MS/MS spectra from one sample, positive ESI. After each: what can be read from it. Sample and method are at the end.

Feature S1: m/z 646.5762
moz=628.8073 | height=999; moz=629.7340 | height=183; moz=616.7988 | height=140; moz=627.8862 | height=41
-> Likely inorganic or metal-containing ion. Confidence 0.65. It comes off at 63.7 min.

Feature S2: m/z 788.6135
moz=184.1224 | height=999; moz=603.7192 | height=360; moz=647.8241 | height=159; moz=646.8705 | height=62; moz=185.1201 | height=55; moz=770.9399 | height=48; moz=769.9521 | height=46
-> Best ion formula, uncertain: C44H87NO8P+. This scan alone may not settle the call. Some main peaks are unassigned, so the spectrum may be mixed. It comes off at 63.9 min.

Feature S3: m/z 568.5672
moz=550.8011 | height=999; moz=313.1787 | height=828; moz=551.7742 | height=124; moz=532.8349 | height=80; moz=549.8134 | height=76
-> Best ion formula, uncertain: C36H74NO3+. It comes off at 63.6 min.

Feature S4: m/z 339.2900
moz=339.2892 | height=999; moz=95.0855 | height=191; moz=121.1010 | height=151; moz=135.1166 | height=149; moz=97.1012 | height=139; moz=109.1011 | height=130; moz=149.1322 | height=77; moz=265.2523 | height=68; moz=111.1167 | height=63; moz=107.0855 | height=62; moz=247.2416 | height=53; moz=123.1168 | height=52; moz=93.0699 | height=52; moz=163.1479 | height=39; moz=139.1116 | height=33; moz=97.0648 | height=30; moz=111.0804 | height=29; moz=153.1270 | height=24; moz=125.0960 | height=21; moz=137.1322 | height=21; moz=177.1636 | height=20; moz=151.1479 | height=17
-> Likely formula C21H40O4 ([M+H-H2O]+, ion C21H39O3+). Confidence 0.84. It comes off at 63.8 min.
Fragment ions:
- 93.0699 = C7H9+
- 95.0855 = C7H11+
- 97.0648 = C6H9O+
- 97.1012 = C7H13+
- 107.0855 = C8H11+
- 109.1011 = C8H13+
- 111.0804 = C7H11O+
- 111.1167 = C8H15+
- 121.1010 = C9H13+
- 123.1168 = C9H15+
- 125.0960 = C8H13O+
- 135.1166 = C10H15+
- 137.1322 = C10H17+
- 139.1116 = C9H15O+
- 149.1322 = C11H17+
- 151.1479 = C11H19+
- 153.1270 = C10H17O+
- 163.1479 = C12H19+
- 177.1636 = C13H21+
- 247.2416 = C18H31+
- 265.2523 = C18H33O+
- 339.2892 = precursor

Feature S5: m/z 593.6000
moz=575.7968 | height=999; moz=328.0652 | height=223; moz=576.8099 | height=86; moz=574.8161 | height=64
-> Likely inorganic or metal-containing ion. Confidence 0.65. It comes off at 63.3 min.

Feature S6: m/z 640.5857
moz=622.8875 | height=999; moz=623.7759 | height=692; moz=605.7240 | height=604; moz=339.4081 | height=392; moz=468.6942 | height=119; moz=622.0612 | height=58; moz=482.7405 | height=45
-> Best ion formula, uncertain: C39H78NO5+. Some main peaks are unassigned, so the spectrum may be mixed. It comes off at 64.0 min.

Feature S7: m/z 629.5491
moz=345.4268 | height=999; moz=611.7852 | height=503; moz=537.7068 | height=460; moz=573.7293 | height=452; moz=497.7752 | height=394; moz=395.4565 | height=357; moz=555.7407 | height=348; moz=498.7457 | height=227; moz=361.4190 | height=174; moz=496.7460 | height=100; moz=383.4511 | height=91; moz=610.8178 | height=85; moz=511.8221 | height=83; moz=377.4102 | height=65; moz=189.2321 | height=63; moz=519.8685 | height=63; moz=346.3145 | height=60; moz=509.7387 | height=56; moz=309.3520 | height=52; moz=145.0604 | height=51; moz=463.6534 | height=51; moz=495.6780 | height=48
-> Likely inorganic or metal-containing ion. Confidence 0.65. It comes off at 63.8 min.

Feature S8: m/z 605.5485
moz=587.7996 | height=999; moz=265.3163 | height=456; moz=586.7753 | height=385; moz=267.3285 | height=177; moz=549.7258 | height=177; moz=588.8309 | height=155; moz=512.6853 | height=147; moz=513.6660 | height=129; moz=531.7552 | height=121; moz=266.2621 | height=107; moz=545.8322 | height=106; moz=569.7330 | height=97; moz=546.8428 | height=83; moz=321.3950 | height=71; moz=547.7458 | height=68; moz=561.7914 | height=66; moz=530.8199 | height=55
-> The ion is C39H73O4+. This scan alone may not settle the call. It comes off at 63.5 min.

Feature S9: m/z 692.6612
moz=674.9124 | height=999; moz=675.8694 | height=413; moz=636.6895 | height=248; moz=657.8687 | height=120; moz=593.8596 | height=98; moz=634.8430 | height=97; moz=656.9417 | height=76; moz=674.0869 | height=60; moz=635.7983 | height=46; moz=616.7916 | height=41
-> Likely inorganic or metal-containing ion. Confidence 0.65. It comes off at 63.4 min.

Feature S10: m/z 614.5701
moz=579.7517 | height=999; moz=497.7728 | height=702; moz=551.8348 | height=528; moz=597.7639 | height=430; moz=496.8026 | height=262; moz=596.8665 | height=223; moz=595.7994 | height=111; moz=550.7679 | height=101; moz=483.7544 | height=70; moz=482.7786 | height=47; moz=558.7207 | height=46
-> Likely inorganic or metal-containing ion. Confidence 0.65. It comes off at 63.8 min.

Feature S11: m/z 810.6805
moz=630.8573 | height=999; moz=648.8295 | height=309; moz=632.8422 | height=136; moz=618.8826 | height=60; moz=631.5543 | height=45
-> Best ion formula, uncertain: C48H92NO8+. Some main peaks are unassigned, so the spectrum may be mixed. It comes off at 63.4 min.

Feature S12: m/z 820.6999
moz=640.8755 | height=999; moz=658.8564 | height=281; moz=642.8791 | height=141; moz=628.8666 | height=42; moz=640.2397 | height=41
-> The ion is C50H94NO7+. This scan alone may not settle the call. Some main peaks are unassigned, so the spectrum may be mixed. It comes off at 63.9 min.

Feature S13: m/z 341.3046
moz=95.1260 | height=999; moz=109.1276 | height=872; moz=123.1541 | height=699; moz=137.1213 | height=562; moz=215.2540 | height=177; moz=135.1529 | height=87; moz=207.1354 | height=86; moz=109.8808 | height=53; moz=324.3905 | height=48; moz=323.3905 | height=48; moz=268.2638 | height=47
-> The ion is C21H41O3+. This scan alone may not settle the call. Some main peaks are unassigned, so the spectrum may be mixed. It comes off at 63.8 min.

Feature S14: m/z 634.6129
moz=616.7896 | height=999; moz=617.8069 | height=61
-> The ion is C41H80NO3+. This scan alone may not settle the call. Some main peaks are unassigned, so the spectrum may be mixed. It comes off at 63.3 min.

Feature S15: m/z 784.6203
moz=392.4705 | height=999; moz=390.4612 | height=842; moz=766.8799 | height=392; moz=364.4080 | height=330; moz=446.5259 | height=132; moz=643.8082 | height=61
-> The ion is C45H87NO7P+. This scan alone may not settle the call. Some main peaks are unassigned, so the spectrum may be mixed. It comes off at 63.9 min.

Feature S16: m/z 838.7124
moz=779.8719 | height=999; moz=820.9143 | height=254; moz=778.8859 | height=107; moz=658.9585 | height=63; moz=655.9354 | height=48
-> Best ion formula, uncertain: C50H96NO8+. This ion alone may not settle the call. Some main peaks are unassigned, so the spectrum may be mixed. It comes off at 63.8 min.

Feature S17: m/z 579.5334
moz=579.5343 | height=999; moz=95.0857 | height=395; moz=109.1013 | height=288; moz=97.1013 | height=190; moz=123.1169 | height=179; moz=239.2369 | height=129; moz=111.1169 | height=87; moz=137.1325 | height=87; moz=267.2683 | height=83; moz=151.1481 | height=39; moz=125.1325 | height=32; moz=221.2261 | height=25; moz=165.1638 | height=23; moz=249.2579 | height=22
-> Best ion formula, uncertain: C37H71O4+. It comes off at 63.8 min.
Fragment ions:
- 95.0857 = C7H11+
- 97.1013 = C7H13+
- 109.1013 = C8H13+
- 111.1169 = C8H15+
- 123.1169 = C9H15+
- 125.1325 = C9H17+
- 137.1325 = C10H17+
- 151.1481 = C11H19+
- 165.1638 = C12H21+
- 221.2261 = C16H29+
- 239.2369 = C16H31O+
- 249.2579 = C18H33+
- 267.2683 = C18H35O+
- 579.5343 = precursor

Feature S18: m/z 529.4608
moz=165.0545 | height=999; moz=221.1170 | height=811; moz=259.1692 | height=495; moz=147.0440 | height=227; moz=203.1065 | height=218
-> [M+H]+ of C35H60O3; a weak lead is CCCCCCCCCCCCCCCCCCOC(=O)C=Cc1cc(C(C)(C)C)c(O)c(C(C)(C)C)c1 or something close to it. Confidence 0.70. It comes off at 63.7 min.
Ranked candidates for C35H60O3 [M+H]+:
- CCCCCCCCCCCCCCCCCCOC(=O)C=Cc1cc(C(C)(C)C)c(O)c(C(C)(C)C)c1 (70%)
- something else (30%)
Fragment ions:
- 147.0440 = C9H7O2+
- 165.0545 = C9H9O3+
- 203.1065 = C13H15O2+
- 221.1170 = C13H17O3+
- 259.1692 = C17H23O2+

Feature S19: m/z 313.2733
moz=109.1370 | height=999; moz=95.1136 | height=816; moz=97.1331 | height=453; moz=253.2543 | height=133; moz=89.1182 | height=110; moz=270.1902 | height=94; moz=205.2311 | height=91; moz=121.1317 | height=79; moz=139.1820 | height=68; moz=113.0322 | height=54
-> Best ion formula, uncertain: C19H37O3+. This scan alone may not settle the call. It comes off at 63.7 min.

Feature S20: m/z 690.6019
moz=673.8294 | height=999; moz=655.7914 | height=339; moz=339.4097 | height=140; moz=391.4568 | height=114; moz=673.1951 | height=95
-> The ion is C43H80NO5+. This scan alone may not settle the call. Some main peaks are unassigned, so the spectrum may be mixed. It comes off at 63.4 min.

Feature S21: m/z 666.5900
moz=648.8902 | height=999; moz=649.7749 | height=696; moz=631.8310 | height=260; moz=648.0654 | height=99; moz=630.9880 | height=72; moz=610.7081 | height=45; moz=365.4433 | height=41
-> Likely inorganic or metal-containing ion. Confidence 0.65. It comes off at 63.8 min.

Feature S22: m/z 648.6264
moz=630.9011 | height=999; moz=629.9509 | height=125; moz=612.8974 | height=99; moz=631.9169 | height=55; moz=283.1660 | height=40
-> The ion is C42H82NO3+. This scan alone may not settle the call. It comes off at 63.2 min.

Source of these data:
Sample origin: Homo sapiens
Mass spectrometer: LTQ Orbitrap Velos
Study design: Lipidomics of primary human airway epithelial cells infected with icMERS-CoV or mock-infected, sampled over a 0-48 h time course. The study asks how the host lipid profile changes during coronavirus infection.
Sample: method: lipidomics LC-MS/MS positive mode, HSS T3 column, LTQ Orbitrap Velos; material: primary human airway epithelial cells; treatment: icMERS-CoV infection; time: 12 h
Dataset: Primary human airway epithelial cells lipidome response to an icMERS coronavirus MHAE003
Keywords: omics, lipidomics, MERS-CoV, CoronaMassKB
